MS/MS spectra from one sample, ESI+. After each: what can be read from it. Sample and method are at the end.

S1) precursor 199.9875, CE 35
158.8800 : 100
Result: Reads as inorganic or metal-containing ion. This scan alone may not settle the call. (p = 0.78). Retention time: 484 s.

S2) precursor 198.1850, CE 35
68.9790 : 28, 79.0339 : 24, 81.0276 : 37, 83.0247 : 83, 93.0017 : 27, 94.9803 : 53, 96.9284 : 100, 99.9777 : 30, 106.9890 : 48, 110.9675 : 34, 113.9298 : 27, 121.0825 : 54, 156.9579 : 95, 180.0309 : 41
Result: Tentative composition C12H24NO+. Some main peaks are unassigned, so the spectrum may be mixed. Retention time: 480 s.

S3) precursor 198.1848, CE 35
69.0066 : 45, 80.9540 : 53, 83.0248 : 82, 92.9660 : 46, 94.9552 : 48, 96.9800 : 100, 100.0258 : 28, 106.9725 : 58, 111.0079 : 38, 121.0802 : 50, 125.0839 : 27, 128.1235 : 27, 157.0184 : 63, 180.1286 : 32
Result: Tentative composition C12H24NO+. This scan alone may not settle the call. Some main peaks are unassigned, so the spectrum may be mixed. The spectrum may be mixed. Retention time: 489 s.

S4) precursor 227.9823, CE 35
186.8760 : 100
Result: Reads as inorganic or metal-containing ion. This scan alone may not settle the call. (p = 0.78). Retention time: 484 s.

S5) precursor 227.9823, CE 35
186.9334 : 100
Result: Reads as inorganic or metal-containing ion. This scan alone may not settle the call. (p = 0.78) The spectrum may be mixed. Retention time: 482 s.

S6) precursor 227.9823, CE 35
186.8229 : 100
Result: Reads as inorganic or metal-containing ion. (p = 0.80). Retention time: 489 s.

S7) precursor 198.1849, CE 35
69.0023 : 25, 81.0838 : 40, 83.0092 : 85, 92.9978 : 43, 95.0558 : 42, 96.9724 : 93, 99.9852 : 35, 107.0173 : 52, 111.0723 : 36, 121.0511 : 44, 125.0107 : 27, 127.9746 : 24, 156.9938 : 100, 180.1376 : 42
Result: Tentative composition C12H24NO+. This scan alone may not settle the call. Some main peaks are unassigned, so the spectrum may be mixed. Retention time: 478 s.

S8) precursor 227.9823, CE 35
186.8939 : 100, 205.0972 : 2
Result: Reads as inorganic or metal-containing ion. This scan alone may not settle the call. (p = 0.78). Retention time: 475 s.

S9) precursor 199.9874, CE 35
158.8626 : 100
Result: Reads as inorganic or metal-containing ion. This scan alone may not settle the call. (p = 0.78). Retention time: 488 s.

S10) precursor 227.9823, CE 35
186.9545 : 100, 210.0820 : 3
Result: Reads as inorganic or metal-containing ion. This scan alone may not settle the call. (p = 0.78). Retention time: 479 s.

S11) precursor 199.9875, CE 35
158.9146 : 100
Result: Reads as inorganic or metal-containing ion. This scan alone may not settle the call. (p = 0.78). Retention time: 482 s.

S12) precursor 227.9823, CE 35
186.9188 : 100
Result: Reads as inorganic or metal-containing ion. This scan alone may not settle the call. (p = 0.78) The spectrum may be mixed. Retention time: 468 s.

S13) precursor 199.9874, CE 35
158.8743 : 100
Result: Reads as inorganic or metal-containing ion. (p = 0.65). Retention time: 480 s.

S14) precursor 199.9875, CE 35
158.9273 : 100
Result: Reads as inorganic or metal-containing ion. This scan alone may not settle the call. (p = 0.78). Retention time: 486 s.

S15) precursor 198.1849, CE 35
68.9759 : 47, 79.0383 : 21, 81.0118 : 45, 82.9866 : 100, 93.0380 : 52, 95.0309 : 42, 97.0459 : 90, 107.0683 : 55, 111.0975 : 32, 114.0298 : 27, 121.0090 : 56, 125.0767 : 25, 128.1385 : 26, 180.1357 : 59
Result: Tentative composition C12H24NO+. This scan alone may not settle the call. Some main peaks are unassigned, so the spectrum may be mixed. Retention time: 484 s.

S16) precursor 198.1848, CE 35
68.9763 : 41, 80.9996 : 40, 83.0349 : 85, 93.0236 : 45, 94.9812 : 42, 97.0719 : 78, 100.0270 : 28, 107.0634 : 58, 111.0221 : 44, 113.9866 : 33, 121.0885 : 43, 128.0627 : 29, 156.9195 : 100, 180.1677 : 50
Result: Tentative composition C12H24NO+. Some main peaks are unassigned, so the spectrum may be mixed. Retention time: 471 s.

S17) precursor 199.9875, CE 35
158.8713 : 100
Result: Reads as inorganic or metal-containing ion. This scan alone may not settle the call. (p = 0.78). Retention time: 491 s.

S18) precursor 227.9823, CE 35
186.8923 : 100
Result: Reads as inorganic or metal-containing ion. This scan alone may not settle the call. (p = 0.78). Retention time: 486 s.

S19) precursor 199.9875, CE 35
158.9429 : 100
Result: Reads as inorganic or metal-containing ion. This scan alone may not settle the call. (p = 0.78). Retention time: 477 s.

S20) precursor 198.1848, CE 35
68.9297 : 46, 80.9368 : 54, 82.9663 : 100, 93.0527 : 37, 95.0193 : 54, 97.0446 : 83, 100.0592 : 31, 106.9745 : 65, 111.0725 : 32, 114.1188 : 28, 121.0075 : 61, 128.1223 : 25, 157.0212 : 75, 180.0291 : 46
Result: Tentative composition C12H24NO+. Some main peaks are unassigned, so the spectrum may be mixed. The spectrum may be mixed. Retention time: 475 s.

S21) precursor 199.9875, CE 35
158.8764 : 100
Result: Reads as inorganic or metal-containing ion. This scan alone may not settle the call. (p = 0.78). Retention time: 470 s.

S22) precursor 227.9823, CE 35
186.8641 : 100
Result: Reads as inorganic or metal-containing ion. This scan alone may not settle the call. (p = 0.78). Retention time: 473 s.

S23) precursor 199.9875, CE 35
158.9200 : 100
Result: Reads as inorganic or metal-containing ion. This scan alone may not settle the call. (p = 0.78). Retention time: 473 s.

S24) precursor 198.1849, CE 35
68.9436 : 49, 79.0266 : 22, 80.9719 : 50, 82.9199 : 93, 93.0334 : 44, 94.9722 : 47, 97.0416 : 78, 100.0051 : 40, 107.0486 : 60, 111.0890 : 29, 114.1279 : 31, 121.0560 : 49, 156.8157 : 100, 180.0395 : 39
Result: Tentative composition C12H24NO+. This scan alone may not settle the call. Some main peaks are unassigned, so the spectrum may be mixed. Retention time: 469 s.

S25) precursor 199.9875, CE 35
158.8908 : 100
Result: Reads as inorganic or metal-containing ion. This scan alone may not settle the call. (p = 0.78) The spectrum may be mixed. Retention time: 468 s.

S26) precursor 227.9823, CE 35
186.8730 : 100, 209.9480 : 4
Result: Reads as inorganic or metal-containing ion. This scan alone may not settle the call. (p = 0.78). Retention time: 477 s.

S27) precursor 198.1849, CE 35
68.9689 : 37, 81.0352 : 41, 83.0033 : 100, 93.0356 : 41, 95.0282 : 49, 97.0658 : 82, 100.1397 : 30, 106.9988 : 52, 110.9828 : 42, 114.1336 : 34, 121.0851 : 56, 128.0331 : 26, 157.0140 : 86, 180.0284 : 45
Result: Tentative composition C12H24NO+. Some main peaks are unassigned, so the spectrum may be mixed. Retention time: 482 s.

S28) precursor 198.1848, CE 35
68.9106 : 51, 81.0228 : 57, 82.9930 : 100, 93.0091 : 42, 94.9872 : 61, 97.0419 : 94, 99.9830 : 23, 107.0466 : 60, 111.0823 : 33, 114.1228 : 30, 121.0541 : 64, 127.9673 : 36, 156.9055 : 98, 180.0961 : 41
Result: Tentative composition C12H24NO+. Some main peaks are unassigned, so the spectrum may be mixed. Retention time: 487 s.

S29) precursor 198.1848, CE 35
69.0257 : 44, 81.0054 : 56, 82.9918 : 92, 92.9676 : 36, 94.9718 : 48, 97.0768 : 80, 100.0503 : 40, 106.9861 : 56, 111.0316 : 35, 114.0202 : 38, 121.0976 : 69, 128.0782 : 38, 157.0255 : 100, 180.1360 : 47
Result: Tentative composition C12H24NO+. This scan alone may not settle the call. Some main peaks are unassigned, so the spectrum may be mixed. The spectrum may be mixed. Retention time: 473 s.

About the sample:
Listed for the study as a whole: Petroselinum crispum, blank sample
Acquired on: LTQ-FT (Thermo Fisher Scientific)
This injection: tissue: shoot; organism: Petroselinum crispum; treatment: cultivation shelf grown, 34S labeled
Project: LC-MS analysis of parsley
Accession: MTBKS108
